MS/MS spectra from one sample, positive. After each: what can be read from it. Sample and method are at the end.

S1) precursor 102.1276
	102.128 (1000) C6H16N+ (precursor)
	58.065 (491) C3H8N+ (loss of C3H8)
	74.097 (295) C4H12N+ (loss of C2H4)
	59.060 (269)
	46.065 (104) C2H8N+ (loss of C4H8)
	72.081 (61) C4H10N+ (loss of C2H6)
	74.081 (39)
	53.013 (20)
Call: Likely Triethylamine, CCN(CC)CC (C6H15N, [M+H]+). Class: Organonitrogen compounds. RT = 11.7 min.
Candidates for C6H15N [M+H]+, with the chance of each: Triethylamine, CCN(CC)CC (82%) | something else (18%)

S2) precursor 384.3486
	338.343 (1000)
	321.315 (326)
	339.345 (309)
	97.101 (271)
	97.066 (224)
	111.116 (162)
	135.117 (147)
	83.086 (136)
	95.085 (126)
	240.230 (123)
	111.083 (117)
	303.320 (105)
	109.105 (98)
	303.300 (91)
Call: Neutral losses: CH2O2 to 338.343. Fragments with one fitting formula: 135.117 C10H15+, 97.101 C7H13+. No formula scored well. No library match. RT = 11.8 min

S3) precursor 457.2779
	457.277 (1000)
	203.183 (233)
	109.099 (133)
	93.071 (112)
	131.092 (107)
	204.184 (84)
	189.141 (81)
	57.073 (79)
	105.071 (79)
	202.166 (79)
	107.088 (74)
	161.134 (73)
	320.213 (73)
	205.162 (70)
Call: Best ion formula, uncertain: C24H41O8+. A better scan would help confirm this. RT = 11.7 min

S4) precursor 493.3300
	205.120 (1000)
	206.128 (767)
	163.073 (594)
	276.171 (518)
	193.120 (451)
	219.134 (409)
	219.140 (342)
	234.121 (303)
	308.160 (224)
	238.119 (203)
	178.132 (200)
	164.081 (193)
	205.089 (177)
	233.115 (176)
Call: No formula scored well. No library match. RT = 11.8 min

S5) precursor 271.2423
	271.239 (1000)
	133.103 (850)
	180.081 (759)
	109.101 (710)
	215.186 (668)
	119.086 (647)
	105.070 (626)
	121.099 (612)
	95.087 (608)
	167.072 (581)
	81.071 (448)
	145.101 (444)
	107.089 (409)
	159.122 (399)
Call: Fragments with one fitting formula: 145.101 C11H13+, 119.086 C9H11+, 109.101 C8H13+, 105.070 C8H9+. No formula scored well. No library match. RT = 11.9 min

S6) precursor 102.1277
	102.128 (1000) C6H16N+ (precursor)
	58.065 (516) C3H8N+ (loss of C3H8)
	74.096 (263) C4H12N+ (loss of C2H4)
	59.061 (185)
	72.080 (68) C4H10N+ (loss of C2H6)
	46.065 (51) C2H8N+ (loss of C4H8)
	46.057 (42)
	60.044 (34)
	65.061 (34)
	45.048 (23)
	59.070 (23)
Call: Best ion formula, uncertain: C6H16N+. The call may need more than this one scan. RT = 11.8 min.
Candidates for C6H15N [M+H]+, with the chance of each: Triethylamine, CCN(CC)CC (37%) | something else (63%)

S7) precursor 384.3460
	338.342 (1000) C22H44NO+ (loss of CH2O2)
	339.348 (405)
	83.086 (293) C6H11+
	321.319 (224)
	81.070 (221) C6H9+
	95.085 (203) C7H11+
	97.102 (203) C7H13+
	121.100 (191) C9H13+
	111.118 (156) C8H15+
	322.319 (136)
	139.113 (129) C9H15O+
	100.075 (125) C5H10NO+
	109.100 (118)
	254.247 (115) C16H32NO+ (loss of C7H14O2)
Call: Likely formula C23H45NO3 ([M+H]+, ion C23H46NO3+). RT = 11.8 min

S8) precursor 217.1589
	161.095 (1000) C11H13O+ (loss of C4H8)
	121.064 (333) C8H9O+ (loss of C7H12)
	105.070 (332) C8H9+ (loss of C7H12O)
	162.104 (186) C11H14O+•
	146.073 (153) C10H10O+•
	133.102 (120)
	135.079 (85)
	122.081 (74)
	145.067 (74)
	131.083 (69)
	117.072 (63)
	131.052 (62)
	136.085 (62)
	109.102 (59) C8H13+ (loss of C7H8O)
Call: Likely formula C15H22O2 ([M+H-H2O]+, ion C15H21O+). A better scan would help confirm this. RT = 11.8 min

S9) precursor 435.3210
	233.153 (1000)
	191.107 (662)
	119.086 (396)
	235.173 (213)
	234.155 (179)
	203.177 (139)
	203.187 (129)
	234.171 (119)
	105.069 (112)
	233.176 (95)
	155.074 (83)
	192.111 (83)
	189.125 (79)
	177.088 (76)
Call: Fragments with one fitting formula: 119.086 C9H11+, 105.069 C8H9+. No formula scored well. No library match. RT = 11.8 min

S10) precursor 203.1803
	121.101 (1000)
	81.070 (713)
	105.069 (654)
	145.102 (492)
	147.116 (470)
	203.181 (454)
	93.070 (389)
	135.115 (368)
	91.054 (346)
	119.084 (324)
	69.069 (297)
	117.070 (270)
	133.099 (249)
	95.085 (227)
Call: Fragments with one fitting formula: 121.101 C9H13+, 117.070 C9H9+, 95.085 C7H11+, 91.054 C7H7+, 81.070 C6H9+, 69.069 C5H9+. No formula scored well. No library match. RT = 11.7 min

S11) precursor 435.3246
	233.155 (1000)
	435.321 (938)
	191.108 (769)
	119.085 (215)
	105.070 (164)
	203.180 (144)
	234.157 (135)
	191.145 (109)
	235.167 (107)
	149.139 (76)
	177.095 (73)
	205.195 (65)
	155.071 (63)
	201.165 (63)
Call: Fragments with one fitting formula: 155.071 C8H11O3+, 149.139 C5H17N4O+, 119.085 C9H11+, 105.070 C8H9+. No formula scored well. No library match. RT = 11.8 min

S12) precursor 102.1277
	102.128 (1000) C6H16N+ (precursor)
	58.065 (438) C3H8N+ (loss of C3H8)
	74.096 (197) C4H12N+ (loss of C2H4)
	59.061 (144)
	72.081 (65) C4H10N+ (loss of C2H6)
	46.065 (48) C2H8N+ (loss of C4H8)
	74.886 (25)
	75.092 (19)
Call: Likely Triethylamine, CCN(CC)CC (C6H15N, [M+H]+). Class: Organonitrogen compounds. RT = 11.8 min.
Candidates for C6H15N [M+H]+, with the chance of each: Triethylamine, CCN(CC)CC (82%) | something else (18%)

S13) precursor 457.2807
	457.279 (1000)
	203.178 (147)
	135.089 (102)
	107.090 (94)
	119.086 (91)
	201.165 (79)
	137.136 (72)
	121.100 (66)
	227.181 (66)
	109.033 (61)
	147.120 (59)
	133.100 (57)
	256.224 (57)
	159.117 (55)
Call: Fragments with one fitting formula: 159.117 C12H15+. No formula scored well. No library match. RT = 11.7 min

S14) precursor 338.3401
	97.102 (1000) C7H13+
	338.340 (901) C22H44NO+ (precursor)
	321.315 (581) C22H41O+ (loss of NH3)
	83.086 (559) C6H11+
	85.101 (532) C6H13+
	102.092 (514)
	125.097 (464)
	95.085 (410) C7H11+
	153.131 (401)
	121.101 (374) C9H13+
	111.117 (356) C8H15+
	114.097 (338)
	163.150 (333)
	303.297 (315)
Call: Likely the lipid FA 22:1 amide (C22H43NO, [M+H]+). RT = 11.8 min

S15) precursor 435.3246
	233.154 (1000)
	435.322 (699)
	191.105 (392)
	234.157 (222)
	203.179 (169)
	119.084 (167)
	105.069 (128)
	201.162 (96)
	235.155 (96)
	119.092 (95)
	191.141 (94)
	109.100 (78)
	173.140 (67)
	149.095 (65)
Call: No formula scored well. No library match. RT = 11.8 min

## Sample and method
Species: Dictyotales
Instrument: UHPLC-ESI-MS qTof
Preparation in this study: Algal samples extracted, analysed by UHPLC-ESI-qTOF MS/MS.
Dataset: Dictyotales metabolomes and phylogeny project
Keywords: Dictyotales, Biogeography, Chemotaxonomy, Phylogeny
